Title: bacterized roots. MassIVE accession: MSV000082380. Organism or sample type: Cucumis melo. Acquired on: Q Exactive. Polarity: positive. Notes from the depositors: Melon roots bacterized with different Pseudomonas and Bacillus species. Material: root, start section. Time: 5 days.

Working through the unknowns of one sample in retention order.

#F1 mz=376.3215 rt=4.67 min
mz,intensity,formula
91.0543,49,C7H7+
284.2582,25,C17H34NO2+ (C7H8 lost)
376.3213,100,C24H42NO2+ (precursor)
Annotation: Ion formula C24H42NO2+; adduct and structure open.

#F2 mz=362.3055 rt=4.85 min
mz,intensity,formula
84.0809,53,C5H10N+
91.0543,37,C7H7+
95.0855,2,C7H11+
100.0759,2,C5H10NO+
136.1121,2,C9H14N+
209.1902,5,C14H25O+
227.2008,16,C14H27O2+
254.2479,16,C16H32NO+
270.2426,7,C16H32NO2+ (C7H8 lost)
362.3057,100,C23H40NO2+ (precursor)
Annotation: C23H40NO2+; most likely C23H40NO2 as [M]+. No structure assigned. Likely class: Benzene and substituted derivatives.

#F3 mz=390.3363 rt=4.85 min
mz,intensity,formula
81.0701,7,C6H9+
91.0543,56,C7H7+
95.0856,5,C7H11+
97.0649,8,C6H9O+
136.1122,5,C9H14N+
237.2214,11,C16H29O+
255.2319,9,C16H31O2+
282.2805,5,C18H36NO+
298.2742,15,C18H36NO2+ (C7H8 lost)
390.3373,100,C25H44NO2+ (precursor)
Annotation: C25H44NO2+; most likely C25H44NO2 as [M]+. No structure assigned.

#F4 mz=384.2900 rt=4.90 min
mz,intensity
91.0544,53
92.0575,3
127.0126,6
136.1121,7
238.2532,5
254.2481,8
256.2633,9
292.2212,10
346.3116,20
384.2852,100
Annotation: Fragments with one fitting formula: 136.1121 C9H14N+, 91.0544 C7H7+. Often a marker: 91.0544 (benzyl or tropylium); isomers are possible. No confident formula. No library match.

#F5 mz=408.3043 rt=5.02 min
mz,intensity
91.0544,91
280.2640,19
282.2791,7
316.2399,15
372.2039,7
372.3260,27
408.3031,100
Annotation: Precursor loses HCl to 372.3260. Fragments with one fitting formula: 91.0544 C7H7+. Often a marker: 91.0544 (benzyl or tropylium); isomers are possible. No confident formula. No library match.

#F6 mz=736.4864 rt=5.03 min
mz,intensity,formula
81.0702,12,C6H9+
93.0700,12,C7H9+
95.0856,12,C7H11+
120.9661,85,
164.0084,100,C2H8NNaO4P+
573.4871,25,
595.4714,71,
665.4930,8,C39H70O6P+ (H2NNaO2 lost)
693.4427,11,
736.4857,8,C39H72NNaO8P+ (precursor)
Annotation: C39H72NNaO8P+; most likely C39H72NO8P as [M+Na]+. No structure assigned. This scan alone may not settle the call.

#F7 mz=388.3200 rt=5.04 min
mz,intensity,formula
91.0542,85,C7H7+
125.0153,9,
175.1470,5,
253.2165,100,C16H29O2+
260.1786,7,
296.2565,6,
352.2414,7,
388.3210,83,C25H42NO2+ (precursor)
Annotation: C25H42NO2+; most likely C25H42NO2 as [M]+. No structure assigned.

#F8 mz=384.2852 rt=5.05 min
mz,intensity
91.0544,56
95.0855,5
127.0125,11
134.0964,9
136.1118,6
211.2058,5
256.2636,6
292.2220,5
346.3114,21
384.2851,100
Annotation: Fragments with one fitting formula: 136.1118 C9H14N+, 134.0964 C9H12N+, 95.0855 C7H11+, 91.0544 C7H7+. Often a marker: 91.0544 (benzyl or tropylium); isomers are possible. No confident formula. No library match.

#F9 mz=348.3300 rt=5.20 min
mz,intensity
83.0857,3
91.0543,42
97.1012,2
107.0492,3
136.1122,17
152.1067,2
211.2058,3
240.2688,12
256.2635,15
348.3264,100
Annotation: Fragments with one fitting formula: 136.1122 C9H14N+, 91.0543 C7H7+, 83.0857 C6H11+. Often a marker: 91.0543 (benzyl or tropylium); isomers are possible. No confident formula. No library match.

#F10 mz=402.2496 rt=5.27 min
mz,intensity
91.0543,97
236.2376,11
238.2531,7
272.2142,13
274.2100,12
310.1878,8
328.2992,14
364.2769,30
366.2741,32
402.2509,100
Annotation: Precursor loses HCl to 366.2741. Fragments with one fitting formula: 91.0543 C7H7+. Often a marker: 91.0543 (benzyl or tropylium); isomers are possible. No confident formula. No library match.

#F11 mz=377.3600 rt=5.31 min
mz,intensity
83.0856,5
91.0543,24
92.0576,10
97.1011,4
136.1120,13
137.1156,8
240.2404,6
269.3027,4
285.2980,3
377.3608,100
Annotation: Fragments with one fitting formula: 136.1120 C9H14N+, 97.1011 C7H13+, 91.0543 C7H7+, 83.0856 C6H11+. Often a marker: 91.0543 (benzyl or tropylium); isomers are possible. No confident formula. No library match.

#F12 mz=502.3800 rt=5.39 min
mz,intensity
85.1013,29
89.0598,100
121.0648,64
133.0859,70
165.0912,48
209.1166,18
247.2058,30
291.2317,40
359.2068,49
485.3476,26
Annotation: Fragments with one fitting formula: 89.0598 C4H9O2+, 85.1013 C6H13+. Often a marker: 89.0598 (polyethylene glycol unit); isomers are possible. No confident formula. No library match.

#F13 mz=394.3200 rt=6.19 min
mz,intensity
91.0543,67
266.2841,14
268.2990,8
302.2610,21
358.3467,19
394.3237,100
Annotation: Fragments with one fitting formula: 91.0543 C7H7+. Often a marker: 91.0543 (benzyl or tropylium); isomers are possible. Candidate ion formulas, none certain: C26H40N3+ (64% of fragment height). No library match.

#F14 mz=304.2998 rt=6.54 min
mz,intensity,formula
91.0543,45,C7H7+
212.2377,20,C14H30N+ (C7H8 lost)
304.2997,100,C21H38N+ (precursor)
Annotation: C21H38N+; most likely C21H38N as [M]+. No structure assigned. Likely class: Benzene and substituted derivatives.
Candidates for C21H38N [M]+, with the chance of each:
30% Benzododecinium, CCCCCCCCCCCC[N+](C)(C)Cc1ccccc1
5% benzyl-dodecan-2-yl-dimethylazanium, CCCCCCCCCCC(C)[N+](C)(C)Cc1ccccc1
65% not listed

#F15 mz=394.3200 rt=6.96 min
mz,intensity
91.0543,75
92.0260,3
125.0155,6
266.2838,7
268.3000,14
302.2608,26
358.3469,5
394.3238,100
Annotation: Fragments with one fitting formula: 91.0543 C7H7+. Often a marker: 91.0543 (benzyl or tropylium); isomers are possible. Candidate ion formulas, none certain: C26H40N3+ (76% of fragment height). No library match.
